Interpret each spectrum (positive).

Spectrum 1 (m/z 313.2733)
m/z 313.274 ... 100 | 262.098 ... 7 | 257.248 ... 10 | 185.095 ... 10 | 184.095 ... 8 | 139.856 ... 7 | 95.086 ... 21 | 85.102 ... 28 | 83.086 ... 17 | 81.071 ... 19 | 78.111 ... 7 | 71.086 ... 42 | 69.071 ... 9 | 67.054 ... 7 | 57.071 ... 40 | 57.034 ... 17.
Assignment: Likely the lipid MG 16:0 (C19H38O4, [M+H-H2O]+). Estimated probability 0.89. Retention 8.4 min.
Fragment ions: m/z 57.034 C3H5O+; m/z 57.071 C4H9+; m/z 67.054 C5H7+; m/z 69.071 C5H9+; m/z 71.086 C5H11+; m/z 81.071 C6H9+; m/z 83.086 C6H11+; m/z 85.102 C6H13+; m/z 95.086 C7H11+; m/z 257.248 C16H33O2+ loss of C3H4O; m/z 313.274 C19H37O3+ (precursor)

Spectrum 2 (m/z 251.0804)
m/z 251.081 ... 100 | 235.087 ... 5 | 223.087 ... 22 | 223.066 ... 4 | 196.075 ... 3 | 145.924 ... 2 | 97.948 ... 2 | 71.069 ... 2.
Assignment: Precursor loses CO to 223.087. Candidate ion formulas, none certain: C7H15N4O4S+ (score 0.20, explains 58%). Retention 8.4 min.

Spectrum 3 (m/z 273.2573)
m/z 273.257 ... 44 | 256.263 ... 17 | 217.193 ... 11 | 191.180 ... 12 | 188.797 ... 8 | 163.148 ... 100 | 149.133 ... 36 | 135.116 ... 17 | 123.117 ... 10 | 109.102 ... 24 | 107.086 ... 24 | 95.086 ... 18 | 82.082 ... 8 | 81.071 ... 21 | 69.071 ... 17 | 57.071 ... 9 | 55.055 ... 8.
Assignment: Fragments with one fitting formula: 149.133 C11H17+, 123.117 C9H15+, 109.102 C8H13+, 107.086 C8H11+, 95.086 C7H11+, 81.071 C6H9+, 69.071 C5H9+. Retention 8.9 min.

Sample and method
Instrument: Q Exactive
Run type: blank
Method: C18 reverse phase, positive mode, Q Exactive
Dataset: ONR Primary - Stool and Plasma
Tags: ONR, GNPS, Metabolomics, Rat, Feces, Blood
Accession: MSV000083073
